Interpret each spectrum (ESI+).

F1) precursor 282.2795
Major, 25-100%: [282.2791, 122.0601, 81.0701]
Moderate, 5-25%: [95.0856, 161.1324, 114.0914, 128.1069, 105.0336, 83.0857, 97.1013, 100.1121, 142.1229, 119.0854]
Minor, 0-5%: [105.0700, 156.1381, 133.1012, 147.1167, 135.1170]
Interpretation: Likely formula C18H35NO ([M+H]+, ion C18H36NO+). Confidence 0.78. It comes off at 312 s.
Peak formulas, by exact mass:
81.0701 C6H9+
83.0857 C6H11+
95.0856 C7H11+
97.1013 C7H13+
100.1121 C6H14N+
105.0700 C8H9+
114.0914 C6H12NO+
119.0854 C9H11+
128.1069 C7H14NO+
133.1012 C10H13+
135.1170 C10H15+
142.1229 C8H16NO+
147.1167 C11H15+
156.1381 C9H18NO+
282.2791 C18H36NO+ precursor

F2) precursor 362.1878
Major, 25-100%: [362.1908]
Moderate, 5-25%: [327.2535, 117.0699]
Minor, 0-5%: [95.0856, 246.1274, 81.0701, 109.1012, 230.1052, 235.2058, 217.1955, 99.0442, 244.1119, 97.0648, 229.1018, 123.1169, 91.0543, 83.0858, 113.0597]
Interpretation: By mass alone: 123.1169 C9H15+, 117.0699 C9H9+, 109.1012 C8H13+, 95.0856 C7H11+, 91.0543 C7H7+, 83.0858 C6H11+, 81.0701 C6H9+. It comes off at 312 s.

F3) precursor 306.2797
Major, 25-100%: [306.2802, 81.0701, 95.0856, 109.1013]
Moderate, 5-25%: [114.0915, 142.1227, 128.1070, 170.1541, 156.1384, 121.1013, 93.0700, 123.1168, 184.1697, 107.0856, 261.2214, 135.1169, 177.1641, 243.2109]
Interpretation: A weak lead: FA 18:3 amide of dimethylamine, C20H35NO, [M+H]+. Confidence 0.56. It comes off at 314 s.
Peak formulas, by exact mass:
81.0701 C6H9+
93.0700 C7H9+
95.0856 C7H11+
107.0856 C8H11+
109.1013 C8H13+
114.0915 C6H12NO+
121.1013 C9H13+
123.1168 C9H15+
128.1070 C7H14NO+
135.1169 C10H15+
142.1227 C8H16NO+
156.1384 C9H18NO+
170.1541 C10H20NO+
177.1641 C13H21+
184.1697 C11H22NO+
243.2109 C18H27+ (loss of C2H9NO)
261.2214 C18H29O+ (loss of C2H7N)
306.2802 C20H36NO+ precursor

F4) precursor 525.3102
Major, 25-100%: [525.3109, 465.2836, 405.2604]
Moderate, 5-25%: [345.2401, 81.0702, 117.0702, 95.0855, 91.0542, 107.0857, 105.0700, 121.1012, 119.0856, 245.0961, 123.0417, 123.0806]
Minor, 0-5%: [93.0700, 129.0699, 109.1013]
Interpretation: By mass alone: 129.0699 C10H9+, 121.1012 C9H13+, 119.0856 C9H11+, 117.0702 C9H9+, 109.1013 C8H13+, 107.0857 C8H11+, 105.0700 C8H9+, 95.0855 C7H11+, 93.0700 C7H9+, 91.0542 C7H7+, 81.0702 C6H9+. Commonly read as 91.0542 (benzyl or tropylium), though other structures fit. It comes off at 314 s.

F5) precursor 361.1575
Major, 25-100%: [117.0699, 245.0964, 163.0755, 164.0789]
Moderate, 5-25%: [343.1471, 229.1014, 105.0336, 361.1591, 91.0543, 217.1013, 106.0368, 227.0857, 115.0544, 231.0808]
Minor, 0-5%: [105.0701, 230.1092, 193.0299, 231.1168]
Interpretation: Tentative composition C27H21O+. A better scan would help confirm this. Confidence 0.65. It comes off at 316 s.
Peak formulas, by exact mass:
91.0543 C7H7+
105.0336 C7H5O+
105.0701 C8H9+
115.0544 C9H7+
117.0699 C9H9+
217.1013 C17H13+
227.0857 C18H11+
229.1014 C18H13+
231.0808 C17H11O+
245.0964 C18H13O+
343.1471 C27H19+ (loss of H2O)
361.1591 C27H21O+ precursor

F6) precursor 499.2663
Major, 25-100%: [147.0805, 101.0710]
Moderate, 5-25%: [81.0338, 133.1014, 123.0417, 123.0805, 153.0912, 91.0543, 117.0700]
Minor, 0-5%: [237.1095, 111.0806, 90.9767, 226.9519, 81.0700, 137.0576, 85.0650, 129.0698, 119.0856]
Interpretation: Tentative composition C29H39O7+. A better scan would help confirm this. Confidence 0.81. It comes off at 317 s.
Peak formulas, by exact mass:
81.0338 C5H5O+
91.0543 C7H7+
117.0700 C9H9+
123.0805 C8H11O+
133.1014 C10H13+
147.0805 C10H11O+
153.0912 C9H13O2+

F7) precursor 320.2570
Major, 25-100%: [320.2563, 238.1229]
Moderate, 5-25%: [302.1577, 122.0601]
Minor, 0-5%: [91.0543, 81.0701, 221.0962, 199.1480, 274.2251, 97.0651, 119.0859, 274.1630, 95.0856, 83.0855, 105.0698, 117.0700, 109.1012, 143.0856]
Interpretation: Composition C18H35NNaO2+; not identified further. Another ion of the same compound would help confirm this. It comes off at 317 s.

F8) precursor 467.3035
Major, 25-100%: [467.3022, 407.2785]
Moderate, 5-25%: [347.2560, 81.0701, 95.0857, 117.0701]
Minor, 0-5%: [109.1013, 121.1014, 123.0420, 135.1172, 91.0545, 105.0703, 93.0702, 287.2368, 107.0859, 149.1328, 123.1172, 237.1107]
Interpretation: By mass alone: 149.1328 C11H17+, 135.1172 C10H15+, 123.1172 C9H15+, 121.1014 C9H13+, 117.0701 C9H9+, 109.1013 C8H13+, 107.0859 C8H11+, 105.0703 C8H9+, 95.0857 C7H11+, 93.0702 C7H9+, 91.0545 C7H7+, 81.0701 C6H9+. Formula candidates: C26H43O7+ (96% of fragment height). It comes off at 318 s.

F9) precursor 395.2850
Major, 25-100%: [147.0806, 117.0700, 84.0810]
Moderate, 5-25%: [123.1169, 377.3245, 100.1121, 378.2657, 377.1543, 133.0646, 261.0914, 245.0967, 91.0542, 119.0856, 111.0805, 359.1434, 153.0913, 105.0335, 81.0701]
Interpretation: By mass alone: 123.1169 C9H15+, 119.0856 C9H11+, 117.0700 C9H9+, 100.1121 C6H14N+, 91.0542 C7H7+, 84.0810 C5H10N+, 81.0701 C6H9+. Commonly read as 84.0810 (lysine or pipecolate immonium), though other structures fit. It comes off at 318 s.

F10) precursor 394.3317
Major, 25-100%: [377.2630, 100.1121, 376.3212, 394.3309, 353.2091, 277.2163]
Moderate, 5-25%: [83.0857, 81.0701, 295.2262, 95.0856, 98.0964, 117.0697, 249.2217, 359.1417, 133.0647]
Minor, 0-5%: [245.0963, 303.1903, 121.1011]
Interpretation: Likely formula C24H43NO3 ([M+H]+, ion C24H44NO3+). Confidence 0.93. It comes off at 320 s.
Peak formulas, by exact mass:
81.0701 C6H9+
83.0857 C6H11+
95.0856 C7H11+
98.0964 C6H12N+
100.1121 C6H14N+
117.0697 C9H9+
121.1011 C9H13+
133.0647 C9H9O+
249.2217 C17H29O+
277.2163 C18H29O2+
295.2262 C18H31O3+ (loss of C6H13N)
376.3212 C24H42NO2+ (loss of H2O)
394.3309 C24H44NO3+ precursor

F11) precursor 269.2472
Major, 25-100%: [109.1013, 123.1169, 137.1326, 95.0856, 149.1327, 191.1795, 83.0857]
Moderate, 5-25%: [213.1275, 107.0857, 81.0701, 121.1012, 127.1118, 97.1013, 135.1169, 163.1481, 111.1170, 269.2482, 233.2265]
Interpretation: Likely formula C17H32O2 ([M+H]+, ion C17H33O2+). Confidence 0.83. It comes off at 320 s.
Peak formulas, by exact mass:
81.0701 C6H9+
83.0857 C6H11+
95.0856 C7H11+
97.1013 C7H13+
107.0857 C8H11+
109.1013 C8H13+
111.1170 C8H15+
121.1012 C9H13+
123.1169 C9H15+
127.1118 C8H15O+
135.1169 C10H15+
137.1326 C10H17+
191.1795 C14H23+ (loss of C3H10O2)
233.2265 C17H29+ (loss of 2 H2O)
269.2482 C17H33O2+ precursor

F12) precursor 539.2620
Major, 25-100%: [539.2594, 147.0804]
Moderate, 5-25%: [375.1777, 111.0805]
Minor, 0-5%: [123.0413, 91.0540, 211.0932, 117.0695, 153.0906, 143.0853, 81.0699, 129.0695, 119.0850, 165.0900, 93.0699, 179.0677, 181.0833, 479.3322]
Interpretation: Likely formula C29H40O8 ([M+Na]+, ion C29H40NaO8+). Confidence 0.80. It comes off at 321 s.
Peak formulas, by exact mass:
81.0699 C6H9+
91.0540 C7H7+
93.0699 C7H9+
111.0805 C7H11O+
117.0695 C9H9+
119.0850 C9H11+
123.0413 C5H8NaO2+
129.0695 C10H9+
143.0853 C11H11+
147.0804 C10H11O+
153.0906 C9H13O2+
165.0900 C10H13O2+
179.0677 C8H12NaO3+
181.0833 C8H14NaO3+
211.0932 C9H16NaO4+
539.2594 C29H40NaO8+ precursor

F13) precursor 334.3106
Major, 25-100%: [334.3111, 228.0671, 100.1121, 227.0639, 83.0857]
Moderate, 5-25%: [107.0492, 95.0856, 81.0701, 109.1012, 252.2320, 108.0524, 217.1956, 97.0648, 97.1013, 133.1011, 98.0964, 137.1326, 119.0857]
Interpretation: Composition C22H40NO+; not identified further. Confidence 0.91. It comes off at 321 s.
Peak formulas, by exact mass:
81.0701 C6H9+
83.0857 C6H11+
95.0856 C7H11+
97.0648 C6H9O+
97.1013 C7H13+
98.0964 C6H12N+
100.1121 C6H14N+
107.0492 C7H7O+
109.1012 C8H13+
119.0857 C9H11+
133.1011 C10H13+
137.1326 C10H17+
217.1956 C16H25+
252.2320 C16H30NO+ (loss of C6H10)
334.3111 C22H40NO+ precursor

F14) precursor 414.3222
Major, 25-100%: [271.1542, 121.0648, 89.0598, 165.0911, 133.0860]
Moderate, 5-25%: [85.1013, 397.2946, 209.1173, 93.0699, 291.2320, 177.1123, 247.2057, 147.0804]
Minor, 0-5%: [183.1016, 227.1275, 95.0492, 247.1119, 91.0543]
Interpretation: Likely formula C23H40O5 ([M+NH4]+, ion C23H44NO5+). Confidence 1.00. It comes off at 326 s.
Peak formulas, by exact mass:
85.1013 C6H13+
93.0699 C7H9+
121.0648 C8H9O+
147.0804 C10H11O+
165.0911 C10H13O2+
183.1016 C10H15O3+
209.1173 C12H17O3+
271.1542 C14H23O5+
397.2946 C23H41O5+ (loss of NH3)
Possible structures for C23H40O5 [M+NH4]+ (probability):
0.30 CCCCCCC(C)(C)c1ccc(OCCOCCOCCOCCO)cc1
0.70 none of these

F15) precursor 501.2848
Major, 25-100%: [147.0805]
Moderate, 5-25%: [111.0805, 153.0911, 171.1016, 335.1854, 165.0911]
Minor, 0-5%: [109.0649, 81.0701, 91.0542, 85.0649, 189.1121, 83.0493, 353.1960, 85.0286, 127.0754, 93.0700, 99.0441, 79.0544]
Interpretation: Tentatively CCCc1ccc(C2OC(C(O)CO)C3OC(c4ccc(CCOC)cc4)OC(CCC)C3O2)cc1 or a related isomer (C29H40O7, [M+H]+). Confidence 0.51. It comes off at 328 s.
Peak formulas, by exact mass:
81.0701 C6H9+
91.0542 C7H7+
109.0649 C7H9O+
111.0805 C7H11O+
147.0805 C10H11O+
153.0911 C9H13O2+
165.0911 C10H13O2+
171.1016 C9H15O3+
335.1854 C19H27O5+
Possible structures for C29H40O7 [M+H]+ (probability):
0.09 CCCc1ccc(C2OC(C(O)CO)C3OC(c4ccc(CCCO)cc4)OC(CCC)C3O2)cc1 (in silico)
0.03 CCCc1ccc(C2OC(C(O)CO)C3OC(c4ccc(CCOC)cc4)OC(CCC)C3O2)cc1
0.88 none of these

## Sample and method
Sample origin: Marinobacter
Instrument: Q Exactive
Preparation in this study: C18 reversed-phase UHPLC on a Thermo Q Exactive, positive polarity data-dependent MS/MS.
Dataset: Bacterial inhibitory zone exp 20190118
